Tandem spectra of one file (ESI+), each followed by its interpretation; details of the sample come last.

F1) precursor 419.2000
{"peak_list": [[84.0810,23],[86.0966,230,"C5H12N+"],[110.0714,999,"C5H8N3+"],[129.1024,51,"C6H13N2O+"],[225.1215,23],[322.1738,85,"C14H25N3NaO4+ (C3H3N3O lost)"],[391.2093,170]]}
Interpretation: Ion C17H28N6NaO5+, likely [M+Na]+ of C17H28N6O5; structure open. This ion alone may not settle the call. Retention time: 0.8 min.

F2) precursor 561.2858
{"peak_list": [[84.0810,81,"C5H10N+"],[86.0966,97,"C5H12N+"],[104.0531,21],[120.0810,56,"C8H10N+"],[129.1024,291,"C6H13N2O+"],[141.1025,50,"C7H13N2O+"],[169.0972,45,"C8H13N2O2+"],[188.0708,90,"C11H10NO2+"],[205.0976,120,"C11H13N2O2+"],[245.1131,155,"C10H17N2O5+"],[246.1162,79,"C11H20NO3S+"],[302.1497,999],[561.2878,171,"C27H41N6O5S+ (precursor)"]]}
Interpretation: Tentative composition C27H41N6O5S+. A better scan would help confirm this. Retention time: 2.1 min.

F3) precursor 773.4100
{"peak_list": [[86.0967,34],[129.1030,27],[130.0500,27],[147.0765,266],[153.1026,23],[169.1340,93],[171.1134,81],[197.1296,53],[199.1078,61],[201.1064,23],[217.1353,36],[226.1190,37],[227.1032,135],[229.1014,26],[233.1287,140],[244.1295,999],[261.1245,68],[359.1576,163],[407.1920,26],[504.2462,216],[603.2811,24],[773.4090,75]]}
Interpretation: By mass alone: 169.1340 C9H17N2O+, 147.0765 C5H11N2O3+. Retention time: 2.2 min.

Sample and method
Organism: Bacillus subtilis
Acquired on: Q Exactive
Study design: Bacillus subtilis ALBA01 was compared before (pre-ST) and after (post-ST) coculture with the soil fungus Setophoma terrestris, along with a B. subtilis 3610 wild type and a surfactin (srfAA) knockout. Cells and cell-free supernatants were profiled by LC-MS/MS to find metabolite differences, notably lipopeptides.
Sample metadata: medium: LB
Dataset: Bacilus subtilis fungus interaction II
Repository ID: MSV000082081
